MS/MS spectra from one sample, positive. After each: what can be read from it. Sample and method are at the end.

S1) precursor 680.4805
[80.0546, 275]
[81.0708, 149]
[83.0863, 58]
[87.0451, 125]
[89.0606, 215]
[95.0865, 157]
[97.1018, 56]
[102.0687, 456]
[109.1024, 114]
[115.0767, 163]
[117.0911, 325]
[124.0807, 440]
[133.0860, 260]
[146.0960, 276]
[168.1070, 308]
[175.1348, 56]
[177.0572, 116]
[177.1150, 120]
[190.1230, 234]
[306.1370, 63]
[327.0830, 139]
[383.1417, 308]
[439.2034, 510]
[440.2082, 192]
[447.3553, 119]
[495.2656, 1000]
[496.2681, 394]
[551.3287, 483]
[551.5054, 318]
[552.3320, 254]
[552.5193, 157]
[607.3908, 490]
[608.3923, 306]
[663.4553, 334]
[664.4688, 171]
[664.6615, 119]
Ion formula probably C42H67NO4P+. (p = 0.64). Retention 6.2 min.
Assigned peaks: m/z 81.0708 C6H9+; m/z 83.0863 C6H11+; m/z 95.0865 C7H11+; m/z 97.1018 C7H13+; m/z 177.0572 C13H7N+•; m/z 190.1230 C12H16NO+; m/z 383.1417 C22H24O4P+; m/z 439.2034 C26H32O4P+; m/z 495.2656 C30H40O4P+; m/z 551.3287 C34H48O4P+; m/z 551.5054 C38H65NO+•; m/z 607.3908 C38H56O4P+ (loss of C4H11N); m/z 663.4553 C42H64O4P+ (loss of NH3)

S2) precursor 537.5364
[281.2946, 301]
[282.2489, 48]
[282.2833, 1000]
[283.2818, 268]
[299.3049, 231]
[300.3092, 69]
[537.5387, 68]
Ion formula probably C34H69N2O2+. This spectrum alone may not be enough to confirm it. Much of the strong signal is not assigned to this ion. Retention 6.3 min.

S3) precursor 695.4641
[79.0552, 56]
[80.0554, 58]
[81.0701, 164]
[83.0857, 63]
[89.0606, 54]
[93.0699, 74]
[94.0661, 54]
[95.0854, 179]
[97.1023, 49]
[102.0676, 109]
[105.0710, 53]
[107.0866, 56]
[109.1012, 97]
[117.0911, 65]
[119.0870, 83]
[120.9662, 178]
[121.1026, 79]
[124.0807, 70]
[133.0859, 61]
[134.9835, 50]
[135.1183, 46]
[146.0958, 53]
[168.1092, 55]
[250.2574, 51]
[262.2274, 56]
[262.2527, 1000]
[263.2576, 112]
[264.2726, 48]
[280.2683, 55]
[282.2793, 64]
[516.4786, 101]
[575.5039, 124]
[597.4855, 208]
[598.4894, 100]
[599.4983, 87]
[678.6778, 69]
Ion formula probably C37H69NaO8P+. Much of the strong signal is not assigned to this ion. Retention 6.3 min.

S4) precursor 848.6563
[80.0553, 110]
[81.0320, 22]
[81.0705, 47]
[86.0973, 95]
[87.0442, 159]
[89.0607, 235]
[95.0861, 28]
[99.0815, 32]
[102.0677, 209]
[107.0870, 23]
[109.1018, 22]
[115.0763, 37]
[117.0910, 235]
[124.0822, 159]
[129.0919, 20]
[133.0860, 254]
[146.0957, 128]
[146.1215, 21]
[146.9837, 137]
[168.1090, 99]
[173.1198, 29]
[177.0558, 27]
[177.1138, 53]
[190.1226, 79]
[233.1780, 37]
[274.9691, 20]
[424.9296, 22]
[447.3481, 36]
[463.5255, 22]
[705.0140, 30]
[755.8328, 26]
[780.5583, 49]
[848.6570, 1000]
Probably HexCer 42:2;O3, C48H91NO9, as [M+Na]+. This ion alone may not settle the call. (p = 0.77). Retention 6.3 min.
Assigned peaks: m/z 81.0320 C3H6NaO+; m/z 81.0705 C6H9+; m/z 86.0973 C5H12N+; m/z 87.0442 C4H7O2+; m/z 95.0861 C7H11+; m/z 99.0815 C6H11O+; m/z 109.1018 C8H13+; m/z 115.0763 C6H11O2+; m/z 117.0910 C6H13O2+; m/z 129.0919 C7H13O2+; m/z 146.0957 C10H12N+; m/z 173.1198 C12H15N+•; m/z 177.0558 C10H9O3+; m/z 190.1226 C12H16NO+; m/z 233.1780 C15H23NO+•; m/z 447.3481 C28H47O4+; m/z 463.5255 C33H67+; m/z 848.6570 C48H91NNaO9+ precursor

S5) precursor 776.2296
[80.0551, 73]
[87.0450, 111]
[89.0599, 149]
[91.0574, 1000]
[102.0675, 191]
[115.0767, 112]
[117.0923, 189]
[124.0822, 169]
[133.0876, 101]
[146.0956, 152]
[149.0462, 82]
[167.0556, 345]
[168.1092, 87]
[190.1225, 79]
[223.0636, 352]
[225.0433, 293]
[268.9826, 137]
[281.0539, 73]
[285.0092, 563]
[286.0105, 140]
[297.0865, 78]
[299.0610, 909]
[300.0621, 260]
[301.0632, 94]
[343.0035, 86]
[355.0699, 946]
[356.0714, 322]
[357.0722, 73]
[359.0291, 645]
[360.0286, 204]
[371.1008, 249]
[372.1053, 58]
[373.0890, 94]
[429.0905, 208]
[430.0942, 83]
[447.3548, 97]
Reads as siloxane background ion. (p = 0.95). Retention 6.4 min.

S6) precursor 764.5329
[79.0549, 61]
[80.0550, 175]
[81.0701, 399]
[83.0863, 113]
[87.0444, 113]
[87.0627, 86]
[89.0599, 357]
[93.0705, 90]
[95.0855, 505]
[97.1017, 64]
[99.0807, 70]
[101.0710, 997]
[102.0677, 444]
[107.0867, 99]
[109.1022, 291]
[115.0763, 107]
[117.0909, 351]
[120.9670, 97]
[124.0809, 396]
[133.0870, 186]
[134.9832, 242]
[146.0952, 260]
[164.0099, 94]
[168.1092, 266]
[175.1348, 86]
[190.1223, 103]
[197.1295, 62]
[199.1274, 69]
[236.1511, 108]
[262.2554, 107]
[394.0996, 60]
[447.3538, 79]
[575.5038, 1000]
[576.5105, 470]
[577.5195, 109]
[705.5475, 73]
Low-mass fragments fit 133.0870 C6H13O3+, 115.0763 C6H11O2+, 109.1022 C8H13+, 101.0710 C4H9N2O+, 97.1017 C7H13+, 95.0855 C7H11+, 93.0705 C7H9+, 89.0599 C4H9O2+, 87.0444 C4H7O2+, 83.0863 C6H11+, 81.0701 C6H9+, 79.0549 C6H7+. Possible markers: 133.0870 (polyethylene glycol unit), 89.0599 (polyethylene glycol unit). Retention 6.4 min.

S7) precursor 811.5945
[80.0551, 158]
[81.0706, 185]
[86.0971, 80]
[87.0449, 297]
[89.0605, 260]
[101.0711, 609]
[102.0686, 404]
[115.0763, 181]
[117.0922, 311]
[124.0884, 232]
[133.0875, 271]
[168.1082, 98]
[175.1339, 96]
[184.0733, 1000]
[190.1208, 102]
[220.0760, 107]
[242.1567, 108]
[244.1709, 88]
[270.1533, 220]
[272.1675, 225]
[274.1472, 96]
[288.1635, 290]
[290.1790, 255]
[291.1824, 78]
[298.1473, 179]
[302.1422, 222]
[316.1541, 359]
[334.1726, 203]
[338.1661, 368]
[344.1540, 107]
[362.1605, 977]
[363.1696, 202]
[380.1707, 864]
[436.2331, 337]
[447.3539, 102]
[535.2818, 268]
Low-mass fragments fit 115.0763 C6H11O2+, 101.0711 C4H9N2O+, 89.0605 C4H9O2+, 87.0449 C4H7O2+, 86.0971 C5H12N+, 81.0706 C6H9+. Possible markers: 89.0605 (polyethylene glycol unit). Retention 6.4 min.

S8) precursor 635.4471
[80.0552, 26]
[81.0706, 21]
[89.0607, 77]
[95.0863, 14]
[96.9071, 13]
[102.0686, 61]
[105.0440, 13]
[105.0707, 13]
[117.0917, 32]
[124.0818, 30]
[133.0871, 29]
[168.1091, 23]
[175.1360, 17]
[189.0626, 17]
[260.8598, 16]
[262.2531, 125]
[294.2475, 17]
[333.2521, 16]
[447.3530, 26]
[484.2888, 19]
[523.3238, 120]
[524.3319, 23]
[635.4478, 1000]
Ion formula probably C35H64NaO8+. This scan alone may not settle the call. Retention 6.5 min.

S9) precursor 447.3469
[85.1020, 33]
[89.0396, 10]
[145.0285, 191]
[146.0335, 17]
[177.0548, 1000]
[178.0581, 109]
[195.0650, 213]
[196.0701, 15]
Tentatively octadecyl (E)-3-(4-hydroxy-3-methoxyphenyl)prop-2-enoate, CCCCCCCCCCCCCCCCCCOC(=O)C=Cc1ccc(O)c(OC)c1 or a related isomer (C28H46O4, [M+H]+). Class: Cinnamic acids and derivatives. (p = 0.56). Retention 6.6 min.
Assigned peaks: m/z 145.0285 C9H5O2+; m/z 177.0548 C10H9O3+; m/z 195.0650 C10H11O4+
Ranked candidates for C28H46O4 [M+H]+: octadecyl (E)-3-(4-hydroxy-3-methoxyphenyl)prop-2-enoate, CCCCCCCCCCCCCCCCCCOC(=O)C=Cc1ccc(O)c(OC)c1, p=0.56; COc1cc(C=CC(=O)OCCCCCCCCCCCCCCCC(C)C)ccc1O, p=0.11; something else, p=0.33

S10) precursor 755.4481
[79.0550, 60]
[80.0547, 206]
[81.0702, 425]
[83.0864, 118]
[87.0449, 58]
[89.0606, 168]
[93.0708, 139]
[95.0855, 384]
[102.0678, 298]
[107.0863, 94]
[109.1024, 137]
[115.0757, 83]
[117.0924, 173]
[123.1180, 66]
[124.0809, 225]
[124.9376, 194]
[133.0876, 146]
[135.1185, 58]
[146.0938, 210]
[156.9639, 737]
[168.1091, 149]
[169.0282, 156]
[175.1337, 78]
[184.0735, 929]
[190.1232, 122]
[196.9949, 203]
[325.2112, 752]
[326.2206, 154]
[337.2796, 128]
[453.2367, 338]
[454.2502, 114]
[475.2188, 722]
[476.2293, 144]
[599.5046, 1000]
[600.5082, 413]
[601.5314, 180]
Low-mass fragments fit 115.0757 C6H11O2+, 107.0863 C8H11+, 95.0855 C7H11+, 93.0708 C7H9+, 89.0606 C4H9O2+, 87.0449 C4H7O2+, 83.0864 C6H11+, 81.0702 C6H9+, 79.0550 C6H7+. Possible markers: 89.0606 (polyethylene glycol unit). Retention 6.6 min.

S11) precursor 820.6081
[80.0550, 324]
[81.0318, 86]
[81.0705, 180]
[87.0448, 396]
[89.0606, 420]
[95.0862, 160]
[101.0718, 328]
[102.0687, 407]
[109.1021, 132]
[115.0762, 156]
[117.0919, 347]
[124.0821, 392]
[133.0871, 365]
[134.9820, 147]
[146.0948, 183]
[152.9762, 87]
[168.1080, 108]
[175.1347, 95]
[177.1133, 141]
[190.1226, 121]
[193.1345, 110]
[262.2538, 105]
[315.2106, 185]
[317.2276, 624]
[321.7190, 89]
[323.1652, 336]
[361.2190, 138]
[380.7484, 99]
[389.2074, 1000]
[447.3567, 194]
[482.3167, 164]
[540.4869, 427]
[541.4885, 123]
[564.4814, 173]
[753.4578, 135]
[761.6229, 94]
Low-mass fragments fit 117.0919 C6H13O2+, 115.0762 C6H11O2+, 109.1021 C8H13+, 101.0718 C4H9N2O+, 95.0862 C7H11+, 89.0606 C4H9O2+, 87.0448 C4H7O2+, 81.0705 C6H9+. Possible markers: 89.0606 (polyethylene glycol unit). Retention 6.6 min.

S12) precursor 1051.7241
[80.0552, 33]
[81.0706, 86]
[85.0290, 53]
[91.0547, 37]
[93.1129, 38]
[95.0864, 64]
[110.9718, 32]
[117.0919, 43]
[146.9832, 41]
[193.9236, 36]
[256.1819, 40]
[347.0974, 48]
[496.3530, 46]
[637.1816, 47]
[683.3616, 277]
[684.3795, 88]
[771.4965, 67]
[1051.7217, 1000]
Low-mass fragments fit 117.0919 C6H13O2+, 95.0864 C7H11+, 91.0547 C7H7+, 85.0290 C4H5O2+, 81.0706 C6H9+. Retention 6.7 min.

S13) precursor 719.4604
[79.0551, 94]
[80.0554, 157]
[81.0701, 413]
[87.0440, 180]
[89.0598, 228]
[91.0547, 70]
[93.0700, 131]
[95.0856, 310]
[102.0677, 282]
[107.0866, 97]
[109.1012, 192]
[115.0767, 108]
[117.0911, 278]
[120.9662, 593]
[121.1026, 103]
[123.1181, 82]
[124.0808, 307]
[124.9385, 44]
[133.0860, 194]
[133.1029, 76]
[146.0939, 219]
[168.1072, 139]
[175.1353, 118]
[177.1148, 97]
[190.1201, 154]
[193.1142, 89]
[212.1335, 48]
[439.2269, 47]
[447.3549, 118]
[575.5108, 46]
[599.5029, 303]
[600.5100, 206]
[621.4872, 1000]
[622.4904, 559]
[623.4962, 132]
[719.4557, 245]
Tentatively the lipid PA 36:4 (C39H69O8P, [M+Na]+). This ion alone may not settle the call. (p = 0.54). Retention 6.7 min.
Assigned peaks: m/z 79.0551 C6H7+; m/z 81.0701 C6H9+; m/z 87.0440 C4H7O2+; m/z 91.0547 C7H7+; m/z 93.0700 C7H9+; m/z 95.0856 C7H11+; m/z 107.0866 C8H11+; m/z 109.1012 C8H13+; m/z 117.0911 C6H13O2+; m/z 439.2269 C23H36O6P+; m/z 599.5029 C37H68NaO4+; m/z 621.4872 C39H66NaO4+ (loss of H3PO4); m/z 622.4904 C39H67NaO4+•; m/z 719.4557 C39H69NaO8P+ precursor

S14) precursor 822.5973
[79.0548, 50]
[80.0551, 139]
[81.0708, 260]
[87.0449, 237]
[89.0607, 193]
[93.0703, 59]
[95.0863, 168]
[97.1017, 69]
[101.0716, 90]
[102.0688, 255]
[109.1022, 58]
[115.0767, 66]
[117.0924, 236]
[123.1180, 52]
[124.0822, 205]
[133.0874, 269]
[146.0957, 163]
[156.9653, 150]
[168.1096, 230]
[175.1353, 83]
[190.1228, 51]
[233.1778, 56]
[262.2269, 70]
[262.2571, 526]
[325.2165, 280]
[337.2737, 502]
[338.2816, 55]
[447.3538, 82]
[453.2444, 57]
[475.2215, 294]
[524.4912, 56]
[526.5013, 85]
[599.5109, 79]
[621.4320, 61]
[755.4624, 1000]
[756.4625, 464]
Low-mass fragments fit 146.0957 C10H12N+, 109.1022 C8H13+, 101.0716 C4H9N2O+, 97.1017 C7H13+, 95.0863 C7H11+, 93.0703 C7H9+, 89.0607 C4H9O2+, 87.0449 C4H7O2+, 81.0708 C6H9+, 79.0548 C6H7+. Possible markers: 89.0607 (polyethylene glycol unit). Retention 6.7 min.

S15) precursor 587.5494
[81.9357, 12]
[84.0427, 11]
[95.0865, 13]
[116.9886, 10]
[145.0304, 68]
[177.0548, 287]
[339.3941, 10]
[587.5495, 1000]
Ion formula probably C36H72N2NaO2+. This ion alone may not settle the call. Retention 6.7 min.

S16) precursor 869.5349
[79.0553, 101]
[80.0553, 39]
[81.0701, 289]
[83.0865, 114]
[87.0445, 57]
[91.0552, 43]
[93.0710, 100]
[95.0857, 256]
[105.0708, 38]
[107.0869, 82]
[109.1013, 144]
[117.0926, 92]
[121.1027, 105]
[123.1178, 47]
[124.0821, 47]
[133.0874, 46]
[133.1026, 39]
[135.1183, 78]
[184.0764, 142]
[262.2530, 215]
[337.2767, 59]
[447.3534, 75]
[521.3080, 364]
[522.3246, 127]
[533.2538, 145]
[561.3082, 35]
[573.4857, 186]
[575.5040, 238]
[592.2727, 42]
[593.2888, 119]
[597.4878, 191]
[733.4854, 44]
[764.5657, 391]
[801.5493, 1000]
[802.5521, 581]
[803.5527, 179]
Low-mass fragments fit 109.1013 C8H13+, 95.0857 C7H11+, 87.0445 C4H7O2+, 83.0865 C6H11+, 81.0701 C6H9+. Retention 6.8 min.

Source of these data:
Organism: Zea mays with Bacillus subtilis
Mass spectrometer: Q-Exactive
Preparation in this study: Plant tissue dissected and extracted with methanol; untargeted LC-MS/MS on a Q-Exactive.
Extract: methanol
Treatment: Bacillus subtilis inoculation
Material: corn plant tissue
Title: Corn-Bacillus Interaction V
